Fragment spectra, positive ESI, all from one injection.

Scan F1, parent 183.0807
54.049 2
55.006 2
75.096 2
76.919 2
101.021 3
105.033 100 C7H5O+ benzoyl
109.065 2
123.080 4
137.060 4
146.071 2
165.091 6
183.080 95 C13H11O+ (precursor)
Interpretation: [M+H]+ of C13H10O, probably Benzophenone, O=C(c1ccccc1)c1ccccc1. Confidence 0.85. RT 0.4 min.
Chance of each structure for C13H10O [M+H]+: Benzophenone, O=C(c1ccccc1)c1ccccc1, p=85%; other, p=15%

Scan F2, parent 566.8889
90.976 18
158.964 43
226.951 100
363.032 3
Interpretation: Likely inorganic or metal-containing ion. Confidence 0.80. RT 0.6 min.

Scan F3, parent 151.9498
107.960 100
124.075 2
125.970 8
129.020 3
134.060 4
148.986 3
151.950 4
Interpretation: Likely inorganic or metal-containing ion. Confidence 0.80. RT 0.7 min.

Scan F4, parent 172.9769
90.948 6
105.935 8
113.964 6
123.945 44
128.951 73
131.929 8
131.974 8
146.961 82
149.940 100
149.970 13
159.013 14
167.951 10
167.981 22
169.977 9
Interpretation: Likely inorganic or metal-containing ion. Confidence 0.80. RT 0.7 min.

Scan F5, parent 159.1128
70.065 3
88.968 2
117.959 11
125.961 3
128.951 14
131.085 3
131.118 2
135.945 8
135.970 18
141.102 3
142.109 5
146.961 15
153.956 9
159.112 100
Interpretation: Ion formula probably C7H15N2O2+. This scan alone may not settle the call. RT 0.8 min.

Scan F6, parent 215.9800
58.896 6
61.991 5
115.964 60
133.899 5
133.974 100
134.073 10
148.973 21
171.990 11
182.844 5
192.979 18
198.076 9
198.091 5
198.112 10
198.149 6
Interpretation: Likely inorganic or metal-containing ion. Confidence 0.65. RT 0.9 min.

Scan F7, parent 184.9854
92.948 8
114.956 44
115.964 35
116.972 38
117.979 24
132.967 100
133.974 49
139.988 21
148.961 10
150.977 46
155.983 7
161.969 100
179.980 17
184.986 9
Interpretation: Likely inorganic or metal-containing ion. Confidence 0.80. RT 0.9 min.

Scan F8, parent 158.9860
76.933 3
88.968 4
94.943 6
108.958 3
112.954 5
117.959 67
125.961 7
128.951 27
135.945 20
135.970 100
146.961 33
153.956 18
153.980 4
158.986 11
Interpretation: Likely inorganic or metal-containing ion. Confidence 0.80. RT 0.9 min.

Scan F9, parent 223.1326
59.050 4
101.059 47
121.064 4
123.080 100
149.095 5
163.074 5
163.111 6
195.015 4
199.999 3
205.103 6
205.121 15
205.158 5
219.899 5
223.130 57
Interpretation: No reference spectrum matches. Formula candidates: C13H19O3+, score 0.94. Under C13H19O3+: assigned ions: 205.121 C13H17O2+, 163.111 C11H15O+, 149.095 C10H13O+, 123.080 C8H11O+, 101.059 C5H9O2+. Losses from the precursor: H2O to 205.121. RT 1.0 min.

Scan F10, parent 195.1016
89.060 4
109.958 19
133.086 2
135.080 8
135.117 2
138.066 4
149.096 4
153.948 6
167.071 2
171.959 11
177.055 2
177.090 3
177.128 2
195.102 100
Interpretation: Ion formula probably C11H15O3+. RT 1.0 min.

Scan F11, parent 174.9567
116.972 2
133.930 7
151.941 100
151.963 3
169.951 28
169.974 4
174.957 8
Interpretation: Likely inorganic or metal-containing ion. Confidence 0.80. RT 1.1 min.

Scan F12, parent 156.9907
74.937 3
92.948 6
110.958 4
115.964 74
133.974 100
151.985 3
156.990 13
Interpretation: Likely inorganic or metal-containing ion. Confidence 0.80. RT 1.1 min.

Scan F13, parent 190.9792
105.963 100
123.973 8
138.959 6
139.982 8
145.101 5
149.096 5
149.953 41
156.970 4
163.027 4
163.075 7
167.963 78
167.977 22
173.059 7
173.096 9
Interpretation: Likely inorganic or metal-containing ion. Confidence 0.80. RT 1.2 min.

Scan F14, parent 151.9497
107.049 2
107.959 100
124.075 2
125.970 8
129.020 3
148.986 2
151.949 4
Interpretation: Likely inorganic or metal-containing ion. Confidence 0.80. RT 1.4 min.

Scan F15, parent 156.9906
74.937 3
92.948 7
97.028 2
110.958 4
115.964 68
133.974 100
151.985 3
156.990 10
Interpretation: Likely inorganic or metal-containing ion. Confidence 0.80. RT 1.5 min.

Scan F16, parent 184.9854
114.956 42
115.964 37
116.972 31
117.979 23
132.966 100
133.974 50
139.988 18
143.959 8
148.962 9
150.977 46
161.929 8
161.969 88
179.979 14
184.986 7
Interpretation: Likely inorganic or metal-containing ion. Confidence 0.80. RT 1.6 min.

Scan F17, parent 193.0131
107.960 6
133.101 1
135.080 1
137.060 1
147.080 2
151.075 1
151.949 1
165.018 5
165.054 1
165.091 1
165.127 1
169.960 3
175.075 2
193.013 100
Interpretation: Ion formula probably C9H5O5+. RT 1.6 min.

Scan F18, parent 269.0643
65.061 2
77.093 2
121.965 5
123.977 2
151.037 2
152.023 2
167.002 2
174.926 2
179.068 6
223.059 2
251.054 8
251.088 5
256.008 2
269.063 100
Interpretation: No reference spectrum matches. Formula: undetermined. Losses from the precursor: H2O to 251.054, CH2O2 to 223.059. RT 1.8 min.

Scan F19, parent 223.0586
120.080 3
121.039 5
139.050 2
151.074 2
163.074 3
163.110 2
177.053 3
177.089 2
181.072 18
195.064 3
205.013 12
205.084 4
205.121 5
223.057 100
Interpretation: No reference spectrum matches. Formula: undetermined. Losses from the precursor: CO to 195.064, CH2O2 to 177.053. RT 1.9 min.

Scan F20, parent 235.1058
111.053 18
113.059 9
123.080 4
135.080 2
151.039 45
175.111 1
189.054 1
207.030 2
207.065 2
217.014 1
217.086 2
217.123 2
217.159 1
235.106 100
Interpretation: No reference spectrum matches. Formula: undetermined. Small ions: 123.080 C8H11O+, 113.059 C6H9O2+. RT 2.1 min.

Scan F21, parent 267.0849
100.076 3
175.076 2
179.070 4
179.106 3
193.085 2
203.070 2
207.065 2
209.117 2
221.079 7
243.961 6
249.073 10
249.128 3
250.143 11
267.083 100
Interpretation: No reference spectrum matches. Formula: undetermined. Losses from the precursor: CH2O2 to 221.079, C2H4O2 to 207.065, CH2O2 + H2O to 203.070, C2H2O3 to 193.085. Small ions: 100.076 C5H10NO+. RT 2.1 min.

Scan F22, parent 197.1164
109.064 11 C7H9O+ (C4H8O2 lost)
113.059 9 C6H9O2+ (C5H8O lost)
123.080 12 C8H11O+ (C3H6O2 lost)
135.116 14 C10H15+ (CH2O3 lost)
137.059 26 C8H9O2+ (C3H8O lost)
137.095 14 C9H13O+ (C2H4O2 lost)
141.054 9 C7H9O3+ (C4H8 lost)
151.074 59 C9H11O2+ (C2H6O lost)
151.111 10 C10H15O+ (CH2O2 lost)
155.070 13 C8H11O3+ (C3H6 lost)
155.125 8
179.069 57
179.105 38
197.116 100 C11H17O3+ (precursor)
Interpretation: Tentatively Loliolide, CC1(C)CC(O)CC2(C)OC(=O)C=C12 or a related isomer (C11H16O3, [M+H]+). Confidence 0.52. RT 2.2 min.
Chance of each structure for C11H16O3 [M+H]+: Loliolide, CC1(C)CC(O)CC2(C)OC(=O)C=C12, p=24%; other, p=76%

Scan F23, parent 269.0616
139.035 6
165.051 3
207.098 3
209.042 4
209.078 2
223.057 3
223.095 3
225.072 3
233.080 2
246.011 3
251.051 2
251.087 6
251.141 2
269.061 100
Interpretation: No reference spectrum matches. Formula: undetermined. Losses from the precursor: H2O to 251.051, CO2 to 225.072, CH2O2 to 223.057. RT 2.3 min.

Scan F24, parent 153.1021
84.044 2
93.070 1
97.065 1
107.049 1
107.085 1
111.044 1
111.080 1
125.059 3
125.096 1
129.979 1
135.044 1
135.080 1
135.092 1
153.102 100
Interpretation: Composition C8H13N2O+; not identified further. RT 2.3 min.

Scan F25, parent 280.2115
70.066 1
88.076 2 C4H10NO+
99.044 1
128.107 3 C7H14NO+
146.117 40 C7H16NO2+
204.159 10 C10H22NO3+ (C3H8O2 lost)
234.076 1
244.133 1
257.010 1
262.073 2
262.108 2
262.144 4
280.212 100 C13H30NO5+ (precursor)
Interpretation: C13H30NO5+; most likely C13H29NO5 as [M+H]+. No structure assigned. Confidence 0.84. RT 2.3 min.

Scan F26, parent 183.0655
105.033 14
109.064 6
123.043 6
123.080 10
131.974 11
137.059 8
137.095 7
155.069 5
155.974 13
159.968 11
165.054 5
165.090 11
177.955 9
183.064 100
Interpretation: C9H11O4+; most likely C9H10O4 as [M+H]+. No structure assigned. RT 2.4 min.

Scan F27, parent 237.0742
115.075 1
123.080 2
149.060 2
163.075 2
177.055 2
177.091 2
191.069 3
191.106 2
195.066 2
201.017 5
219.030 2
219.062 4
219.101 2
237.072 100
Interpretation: C10H14NaO5+; most likely C10H14O5 as [M+Na]+. No structure assigned. RT 2.4 min.

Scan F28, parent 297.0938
87.044 2 C4H7O2+
89.059 5 C4H9O2+
103.038 8 C4H7O3+
131.070 4 C6H11O3+
133.085 4 C6H13O3+
181.047 2 C7H10NaO4+
205.085 2 C12H13O3+ (H5NaO4 lost)
209.079 2
233.079 3
235.094 4 C11H16NaO4+ (CH2O3 lost)
237.071 2
251.088 5 C11H16NaO5+ (CH2O2 lost)
279.083 17 C12H16NaO6+ (H2O lost)
297.094 100 C12H18NaO7+ (precursor)
Interpretation: C12H18NaO7+; most likely C12H18O7 as [M+Na]+. No structure assigned. Confidence 0.84. RT 2.4 min.

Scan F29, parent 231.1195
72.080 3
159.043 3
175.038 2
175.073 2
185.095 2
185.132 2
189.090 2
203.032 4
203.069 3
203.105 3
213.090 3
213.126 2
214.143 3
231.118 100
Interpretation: Ion formula probably C9H20NaO5+. This ion alone may not settle the call. RT 2.6 min.

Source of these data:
Source given for the study: environmental samples
Instrument: LTQ Orbitrap Elite
Preparation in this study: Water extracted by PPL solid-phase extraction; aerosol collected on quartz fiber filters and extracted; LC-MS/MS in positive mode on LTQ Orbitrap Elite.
Material: aerosol
Site: Border Field
Setting: coastal air
Latitude and longitude as deposited: 32.54 N, 117.12 W
Method: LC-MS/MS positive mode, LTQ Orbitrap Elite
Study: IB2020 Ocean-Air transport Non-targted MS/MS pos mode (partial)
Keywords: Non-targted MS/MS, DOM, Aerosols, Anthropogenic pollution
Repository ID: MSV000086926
